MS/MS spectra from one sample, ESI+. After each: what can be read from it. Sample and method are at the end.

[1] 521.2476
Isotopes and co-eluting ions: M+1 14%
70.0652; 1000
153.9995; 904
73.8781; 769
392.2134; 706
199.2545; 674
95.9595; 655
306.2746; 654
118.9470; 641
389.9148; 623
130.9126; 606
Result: Ion formula C22H38KN6O6+; adduct and structure open. This ion alone may not settle the call. It comes off at 463 s. Energy setting: 50.

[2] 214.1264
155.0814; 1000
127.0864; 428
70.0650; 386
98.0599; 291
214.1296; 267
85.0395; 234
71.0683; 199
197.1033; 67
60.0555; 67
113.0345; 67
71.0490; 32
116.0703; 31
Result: [M+H]+ of C10H16N2O3; a weak lead is Pro-Pro, O=C(O)C1CCCN1C(=O)C1CCCN1 or something close to it. The selected precursor is its M+1 isotope peak. The spectrum may be mixed. It comes off at 463 s. Energy setting: 50.

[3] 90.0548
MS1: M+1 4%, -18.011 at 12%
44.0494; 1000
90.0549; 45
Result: Tentatively Alanine, CC(N)C(=O)O (C3H7NO2, [M+H]+). It comes off at 464 s. Energy setting: 50.
Annotated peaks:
  90.0549 C3H8NO2+ (precursor)
  44.0494 C2H6N+ (loss of CH2O2)
Chance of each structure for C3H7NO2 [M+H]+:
  0.51 Alanine, CC(N)C(=O)O
  0.13 Sarcosine, CNCC(=O)O
  0.36 not listed

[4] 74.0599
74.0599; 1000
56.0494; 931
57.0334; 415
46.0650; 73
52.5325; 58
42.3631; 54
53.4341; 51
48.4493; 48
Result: C3H8NO+; most likely C3H7NO as [M+H]+. No structure assigned. It comes off at 464 s. Energy setting: 50.
Annotated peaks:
  74.0599 C3H8NO+ (precursor)
  57.0334 C3H5O+ (loss of NH3)
  56.0494 C3H6N+ (loss of H2O)
  46.0650 C2H8N+ (loss of CO)
Chance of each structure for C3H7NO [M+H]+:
  0.39 Aminoacetone, CC(=O)CN
  0.09 Propanamide, CCC(N)=O
  0.03 2-aminoprop-2-en-1-ol, C=C(N)CO
  0.49 not listed

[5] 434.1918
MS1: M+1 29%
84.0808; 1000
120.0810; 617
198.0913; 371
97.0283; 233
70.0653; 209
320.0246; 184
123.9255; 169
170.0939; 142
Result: Ranked ion formulas (unconfirmed): C21H28N3O7+ (score 0.89, explains 82%). If right, neutral C21H27N3O7, [M+H]+. If C21H28N3O7+: main product ions: 198.0913 C13H12NO+, 120.0810 C8H10N+, 97.0283 C5H5O2+, 84.0808 C5H10N+, 70.0653 C4H8N+. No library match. It comes off at 465 s. Energy setting: 50.

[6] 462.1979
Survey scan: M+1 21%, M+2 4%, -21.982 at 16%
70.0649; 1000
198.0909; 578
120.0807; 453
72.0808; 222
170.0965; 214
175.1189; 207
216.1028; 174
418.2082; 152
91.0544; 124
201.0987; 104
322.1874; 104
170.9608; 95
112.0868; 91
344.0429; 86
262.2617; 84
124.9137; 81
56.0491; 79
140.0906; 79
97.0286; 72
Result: Losses from the precursor: CO2 to 418.2082. Ranked ion formulas (unconfirmed): C21H28N5O7+ (score 0.59, explains 72%). If right, neutral C21H27N5O7, [M+H]+. If C21H28N5O7+: assigned ions: 418.2082 C20H28N5O5+, 322.1874 C15H24N5O3+, 201.0987 C7H13N4O3+, 198.0909 C13H12NO+, 175.1189 C6H15N4O2+, 170.0965 C12H12N+, 120.0807 C8H10N+, 112.0868 C5H10N3+, 97.0286 C5H5O2+, 91.0544 C7H7+, 72.0808 C4H10N+, 70.0649 C4H8N+, 56.0491 C3H6N+. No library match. It comes off at 466 s. Energy setting: 50.

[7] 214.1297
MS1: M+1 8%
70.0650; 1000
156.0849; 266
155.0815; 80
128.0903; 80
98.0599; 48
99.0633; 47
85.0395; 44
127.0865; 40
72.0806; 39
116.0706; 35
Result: C8H16N5O2+; most likely C8H15N5O2 as [M+H]+. No structure assigned. It comes off at 466 s. Energy setting: 50.
Annotated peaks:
  155.0815 C7H11N2O2+ (loss of CH5N3)
  127.0865 C6H11N2O+ (loss of C2H5N3O)
  98.0599 C5H8NO+
  85.0395 C3H5N2O+
  70.0650 C4H8N+
Chance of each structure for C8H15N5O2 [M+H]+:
  0.17 2-[3-[(2S)-3,6-dioxopiperazin-2-yl]propyl]guanidine, NC(N)=NCCCC1NC(=O)CNC1=O
  0.83 not listed

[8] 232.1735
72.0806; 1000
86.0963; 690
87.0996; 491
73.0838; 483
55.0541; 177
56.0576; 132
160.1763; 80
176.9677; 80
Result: [M+H]+ of C11H22N2O3; a weak lead is ValylIsoleucine, CCC(C)C(NC(=O)C(N)C(C)C)C(=O)O or something close to it. The selected precursor is its M+1 isotope peak. It comes off at 466 s. Energy setting: 50.

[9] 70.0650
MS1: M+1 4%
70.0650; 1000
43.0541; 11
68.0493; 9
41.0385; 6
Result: Ion formula C4H8N+; adduct and structure open. It comes off at 466 s. Energy setting: 50.
Annotated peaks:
  70.0650 C4H8N+ (precursor)
  43.0541 C3H7+ (loss of HCN)
  41.0385 C3H5+ (loss of CH3N)

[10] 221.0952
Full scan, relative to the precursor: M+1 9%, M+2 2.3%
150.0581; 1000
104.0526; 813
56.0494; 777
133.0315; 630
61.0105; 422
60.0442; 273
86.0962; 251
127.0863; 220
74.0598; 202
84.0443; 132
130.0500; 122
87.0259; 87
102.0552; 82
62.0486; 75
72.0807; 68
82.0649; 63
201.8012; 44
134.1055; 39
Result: [M+H]+ of C8H16N2O3S; probably Alanyl-methionine, CSCCC(NC(=O)C(C)N)C(=O)O or a near isomer. It comes off at 467 s. Energy setting: 50.
Annotated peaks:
  150.0581 C5H12NO2S+ (loss of C3H5NO)
  133.0315 C5H9O2S+ (loss of C3H8N2O)
  130.0500 C5H8NO3+ (loss of C3H9NS)
  127.0863 C6H11N2O+ (loss of C2H6O2S)
  104.0526 C4H10NS+
  102.0552 C4H8NO2+
  87.0259 C4H7S+
  86.0962 C5H12N+
  84.0443 C4H6NO+
  82.0649 C5H8N+
  74.0598 C3H8NO+
  72.0807 C4H10N+
  61.0105 C2H5S+
  60.0442 C2H6NO+
  56.0494 C3H6N+
Chance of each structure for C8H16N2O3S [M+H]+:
  0.75 Alanyl-methionine, CSCCC(NC(=O)C(C)N)C(=O)O
  0.25 not listed

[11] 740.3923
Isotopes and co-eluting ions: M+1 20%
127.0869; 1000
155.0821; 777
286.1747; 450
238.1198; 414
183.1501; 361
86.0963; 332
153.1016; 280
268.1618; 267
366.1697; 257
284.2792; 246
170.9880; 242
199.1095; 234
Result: Low-mass fragments fit 127.0869 C6H11N2O+, 86.0963 C5H12N+. Commonly read as 86.0963 (leucine or isoleucine immonium), though other structures fit. No confident formula. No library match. It comes off at 467 s. Energy setting: 50.

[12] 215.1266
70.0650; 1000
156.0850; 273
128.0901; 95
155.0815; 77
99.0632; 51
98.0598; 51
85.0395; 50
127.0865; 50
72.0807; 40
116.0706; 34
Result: Low-mass fragments fit 155.0815 C7H11N2O2+, 70.0650 C4H8N+. Commonly read as 70.0650 (proline immonium), though other structures fit. No confident formula. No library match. The spectrum may be mixed. It comes off at 467 s. Energy setting: 50.

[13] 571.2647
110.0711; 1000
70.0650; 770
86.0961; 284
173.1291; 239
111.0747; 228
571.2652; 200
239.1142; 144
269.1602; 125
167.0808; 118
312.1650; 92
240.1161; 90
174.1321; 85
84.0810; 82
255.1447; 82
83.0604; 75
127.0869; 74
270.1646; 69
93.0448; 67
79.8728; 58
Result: Ion formula probably C26H40KN6O6+. This ion alone may not settle the call. The spectrum may be mixed. It comes off at 468 s. Energy setting: 50.
Annotated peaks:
  571.2652 C26H40KN6O6+ (precursor)
  269.1602 C12H21N4O3+
  255.1447 C11H19N4O3+
  239.1142 C10H15N4O3+
  173.1291 C8H17N2O2+
  167.0808 C8H11N2O2+
  127.0869 C6H11N2O+
  110.0711 C5H8N3+
  93.0448 C5H5N2+
  86.0961 C5H12N+
  84.0810 C5H10N+
  83.0604 C4H7N2+
  70.0650 C4H8N+

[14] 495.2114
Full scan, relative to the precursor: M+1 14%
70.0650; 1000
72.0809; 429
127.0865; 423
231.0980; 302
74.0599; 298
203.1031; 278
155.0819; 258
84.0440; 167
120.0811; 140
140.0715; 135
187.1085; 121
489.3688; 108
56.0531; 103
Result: Low-mass fragments fit 127.0865 C6H11N2O+, 120.0811 C8H10N+, 84.0440 C4H6NO+, 74.0599 C3H8NO+, 72.0809 C4H10N+, 70.0650 C4H8N+. Commonly read as 84.0440 (glutamate or glutamine fragment), 70.0650 (proline immonium), though other structures fit. No confident formula. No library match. It comes off at 468 s. Energy setting: 50.

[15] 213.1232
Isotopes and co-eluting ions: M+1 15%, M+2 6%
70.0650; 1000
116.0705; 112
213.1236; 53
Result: [M+H]+ of C10H16N2O3; a weak lead is Pro-Pro, O=C(O)C1CCCN1C(=O)C1CCCN1 or something close to it. It comes off at 468 s. Energy setting: 50.
Annotated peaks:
  213.1236 C10H17N2O3+ (precursor)
  116.0705 C5H10NO2+ (loss of C5H7NO)
  70.0650 C4H8N+
Chance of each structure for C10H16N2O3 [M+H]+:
  0.68 Pro-Pro, O=C(O)C1CCCN1C(=O)C1CCCN1
  0.32 not listed

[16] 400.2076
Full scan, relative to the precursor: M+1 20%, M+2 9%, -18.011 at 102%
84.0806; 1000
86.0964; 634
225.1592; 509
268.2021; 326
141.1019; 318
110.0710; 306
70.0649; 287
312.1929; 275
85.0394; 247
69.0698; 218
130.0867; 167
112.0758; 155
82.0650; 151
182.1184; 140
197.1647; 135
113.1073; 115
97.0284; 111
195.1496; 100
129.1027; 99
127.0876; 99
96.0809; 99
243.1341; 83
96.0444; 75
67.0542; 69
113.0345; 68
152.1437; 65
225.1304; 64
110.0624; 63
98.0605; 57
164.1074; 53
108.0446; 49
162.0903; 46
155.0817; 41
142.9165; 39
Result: Ion formula probably C18H30N3O7+. This ion alone may not settle the call. It comes off at 468 s. Energy setting: 50.
Annotated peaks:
  312.1929 C17H28O5+•
  268.2021 C14H26N3O2+
  243.1341 C11H19N2O4+
  225.1592 C12H21N2O2+
  197.1647 C11H21N2O+
  195.1496 C11H19N2O+
  182.1184 C10H16NO2+
  164.1074 C10H14NO+
  162.0903 C10H12NO+
  155.0817 C7H11N2O2+
  152.1437 C10H18N+
  141.1019 C7H13N2O+
  130.0867 C6H12NO2+
  129.1027 C6H13N2O+
  113.1073 C6H13N2+
  113.0345 C4H5N2O2+
  112.0758 C6H10NO+
  110.0710 C5H8N3+
  108.0446 C6H6NO+
  98.0605 C5H8NO+
  97.0284 C5H5O2+
  96.0809 C6H10N+
  96.0444 C5H6NO+
  86.0964 C5H12N+
  85.0394 C3H5N2O+
  84.0806 C5H10N+
  82.0650 C5H8N+
  70.0649 C4H8N+
  69.0698 C5H9+
  67.0542 C5H7+

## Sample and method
Species: Escherichia coli
Mass spectrometer: Thermo Orbitrap Exploris 240
Sample metadata: time: 0 h; strain: clinical isolate; dose: 4x MIC; material: culture supernatant
Title: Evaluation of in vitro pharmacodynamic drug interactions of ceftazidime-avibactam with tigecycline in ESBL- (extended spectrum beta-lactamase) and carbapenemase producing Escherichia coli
